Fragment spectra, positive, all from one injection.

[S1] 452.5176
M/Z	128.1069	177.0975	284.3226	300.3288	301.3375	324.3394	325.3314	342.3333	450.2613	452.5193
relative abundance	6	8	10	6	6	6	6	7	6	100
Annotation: Best ion formula, uncertain: C31H66N+. This scan alone may not settle the call. tR 10.5 min.

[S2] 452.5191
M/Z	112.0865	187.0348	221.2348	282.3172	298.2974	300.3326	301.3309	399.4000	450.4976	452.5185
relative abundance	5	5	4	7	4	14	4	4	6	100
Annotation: Best ion formula, uncertain: C31H66N+. This scan alone may not settle the call. tR 10.5 min.

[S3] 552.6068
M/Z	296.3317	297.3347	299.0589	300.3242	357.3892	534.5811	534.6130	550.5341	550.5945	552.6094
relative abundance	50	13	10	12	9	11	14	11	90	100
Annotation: Best ion formula, uncertain: C37H78NO+. tR 10.6 min.

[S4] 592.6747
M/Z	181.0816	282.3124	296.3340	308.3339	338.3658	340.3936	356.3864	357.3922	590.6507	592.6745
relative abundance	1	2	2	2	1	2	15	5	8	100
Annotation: Best ion formula, uncertain: C41H86N+. This scan alone may not settle the call. tR 10.9 min.

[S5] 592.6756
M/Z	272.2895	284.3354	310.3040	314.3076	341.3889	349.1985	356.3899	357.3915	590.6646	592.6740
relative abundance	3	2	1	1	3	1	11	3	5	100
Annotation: The ion is C41H86N+. This scan alone may not settle the call. tR 10.9 min.

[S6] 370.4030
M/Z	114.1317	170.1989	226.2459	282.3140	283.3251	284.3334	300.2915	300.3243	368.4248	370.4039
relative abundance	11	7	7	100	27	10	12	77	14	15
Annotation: Best ion formula, uncertain: C24H52NO+. This scan alone may not settle the call. tR 11.4 min.

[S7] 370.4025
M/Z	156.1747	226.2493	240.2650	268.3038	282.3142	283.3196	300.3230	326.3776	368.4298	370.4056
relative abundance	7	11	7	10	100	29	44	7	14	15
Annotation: Best ion formula, uncertain: C24H52NO+. This scan alone may not settle the call. tR 11.5 min.

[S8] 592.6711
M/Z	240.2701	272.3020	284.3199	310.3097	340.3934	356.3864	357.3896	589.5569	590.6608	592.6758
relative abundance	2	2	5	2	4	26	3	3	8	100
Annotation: The ion is C41H86N+. This scan alone may not settle the call. tR 11.5 min.

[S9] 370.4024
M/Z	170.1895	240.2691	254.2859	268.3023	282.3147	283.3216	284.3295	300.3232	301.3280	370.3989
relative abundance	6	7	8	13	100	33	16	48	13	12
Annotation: Best ion formula, uncertain: C24H52NO+. This scan alone may not settle the call. tR 11.5 min.

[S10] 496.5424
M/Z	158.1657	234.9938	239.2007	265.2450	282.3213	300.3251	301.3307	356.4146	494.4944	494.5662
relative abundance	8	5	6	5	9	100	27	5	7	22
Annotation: Best ion formula, uncertain: C33H70NO+. This scan alone may not settle the call. tR 11.5 min.

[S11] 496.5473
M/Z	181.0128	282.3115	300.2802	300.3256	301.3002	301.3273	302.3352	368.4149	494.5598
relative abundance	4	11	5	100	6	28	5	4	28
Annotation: Best ion formula, uncertain: C33H70NO+. This scan alone may not settle the call. tR 11.6 min.

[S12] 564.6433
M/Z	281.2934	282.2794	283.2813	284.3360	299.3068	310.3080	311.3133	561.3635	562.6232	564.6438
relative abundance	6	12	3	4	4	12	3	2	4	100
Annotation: Best ion formula, uncertain: C39H82N+. This scan alone may not settle the call. tR 11.6 min.

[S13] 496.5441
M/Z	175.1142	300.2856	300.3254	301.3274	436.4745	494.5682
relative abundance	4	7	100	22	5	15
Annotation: The ion is C33H70NO+. This scan alone may not settle the call. tR 11.6 min.

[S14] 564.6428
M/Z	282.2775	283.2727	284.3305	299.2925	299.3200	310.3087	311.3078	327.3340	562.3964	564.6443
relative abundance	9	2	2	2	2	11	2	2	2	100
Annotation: Best ion formula, uncertain: C39H82N+. tR 11.7 min.

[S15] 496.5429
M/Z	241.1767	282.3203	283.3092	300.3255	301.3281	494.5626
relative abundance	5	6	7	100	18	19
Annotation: Best ion formula, uncertain: C33H70NO+. This scan alone may not settle the call. tR 11.7 min.

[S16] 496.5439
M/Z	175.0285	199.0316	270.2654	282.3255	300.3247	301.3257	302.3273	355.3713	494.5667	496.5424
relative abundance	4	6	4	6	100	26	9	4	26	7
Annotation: Best ion formula, uncertain: C33H70NO+. This scan alone may not settle the call. tR 11.7 min.

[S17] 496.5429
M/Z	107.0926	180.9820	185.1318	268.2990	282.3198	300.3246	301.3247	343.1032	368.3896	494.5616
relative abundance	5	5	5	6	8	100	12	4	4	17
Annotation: Best ion formula, uncertain: C33H70NO+. This scan alone may not settle the call. tR 11.7 min.

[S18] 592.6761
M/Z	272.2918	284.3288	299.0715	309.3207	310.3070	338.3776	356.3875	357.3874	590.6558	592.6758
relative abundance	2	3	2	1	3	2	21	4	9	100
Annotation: The ion is C41H86N+. This scan alone may not settle the call. tR 12.0 min.

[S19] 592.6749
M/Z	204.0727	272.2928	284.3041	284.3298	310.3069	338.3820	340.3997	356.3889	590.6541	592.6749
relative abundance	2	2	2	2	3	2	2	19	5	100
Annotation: The ion is C41H86N+. This scan alone may not settle the call. tR 12.0 min.

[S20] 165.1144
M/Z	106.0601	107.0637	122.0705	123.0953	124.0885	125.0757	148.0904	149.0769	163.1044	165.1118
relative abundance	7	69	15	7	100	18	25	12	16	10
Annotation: Best ion formula, uncertain: C8H13N4+. This scan alone may not settle the call. tR 12.3 min.

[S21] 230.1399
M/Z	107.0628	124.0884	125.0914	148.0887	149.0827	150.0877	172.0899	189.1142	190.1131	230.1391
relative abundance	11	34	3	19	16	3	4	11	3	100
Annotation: No formula scored well. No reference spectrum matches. tR 12.3 min.

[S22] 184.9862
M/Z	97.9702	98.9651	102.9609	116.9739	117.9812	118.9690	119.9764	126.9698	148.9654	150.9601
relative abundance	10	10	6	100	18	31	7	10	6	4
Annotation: Reads as inorganic or metal-containing ion. tR 12.4 min.

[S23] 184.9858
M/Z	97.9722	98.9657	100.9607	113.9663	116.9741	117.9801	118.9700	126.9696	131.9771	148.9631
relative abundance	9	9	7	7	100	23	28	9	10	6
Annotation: Reads as inorganic or metal-containing ion. tR 12.4 min.

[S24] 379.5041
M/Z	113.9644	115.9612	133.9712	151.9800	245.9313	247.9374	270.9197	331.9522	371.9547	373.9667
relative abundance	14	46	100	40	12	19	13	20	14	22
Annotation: Reads as inorganic or metal-containing ion. This scan alone may not settle the call. tR 12.5 min.

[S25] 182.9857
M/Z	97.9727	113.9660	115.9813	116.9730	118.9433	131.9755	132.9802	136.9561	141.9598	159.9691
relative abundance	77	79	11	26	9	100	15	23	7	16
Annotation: Reads as inorganic or metal-containing ion. tR 12.6 min.

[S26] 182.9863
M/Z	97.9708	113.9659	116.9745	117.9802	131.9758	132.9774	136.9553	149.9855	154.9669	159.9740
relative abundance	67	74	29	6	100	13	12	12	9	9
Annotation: Reads as inorganic or metal-containing ion. tR 12.6 min.

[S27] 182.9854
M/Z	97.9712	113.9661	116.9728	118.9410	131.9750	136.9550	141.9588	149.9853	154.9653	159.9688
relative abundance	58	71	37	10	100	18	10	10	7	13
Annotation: Reads as inorganic or metal-containing ion. tR 12.7 min.

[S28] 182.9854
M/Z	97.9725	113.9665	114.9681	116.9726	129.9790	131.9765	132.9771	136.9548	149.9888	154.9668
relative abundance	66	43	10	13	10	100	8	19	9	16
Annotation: Reads as inorganic or metal-containing ion. tR 12.7 min.

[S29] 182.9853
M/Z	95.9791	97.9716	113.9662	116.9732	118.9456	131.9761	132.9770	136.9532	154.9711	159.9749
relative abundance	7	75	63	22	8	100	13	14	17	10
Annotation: Reads as inorganic or metal-containing ion. tR 12.7 min.

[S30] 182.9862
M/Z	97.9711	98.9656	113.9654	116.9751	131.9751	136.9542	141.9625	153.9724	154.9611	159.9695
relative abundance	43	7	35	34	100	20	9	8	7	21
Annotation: Reads as inorganic or metal-containing ion. tR 12.7 min.

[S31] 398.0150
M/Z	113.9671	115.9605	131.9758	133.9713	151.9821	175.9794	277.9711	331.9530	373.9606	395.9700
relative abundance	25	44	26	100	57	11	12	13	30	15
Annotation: Reads as inorganic or metal-containing ion. tR 12.9 min.

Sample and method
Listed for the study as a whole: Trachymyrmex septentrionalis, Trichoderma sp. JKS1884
MS platform: maXis
Sample: extract: dichloromethane:methanol 2:1; time: day 2; material: fungus garden; treatment: PBS control
Study: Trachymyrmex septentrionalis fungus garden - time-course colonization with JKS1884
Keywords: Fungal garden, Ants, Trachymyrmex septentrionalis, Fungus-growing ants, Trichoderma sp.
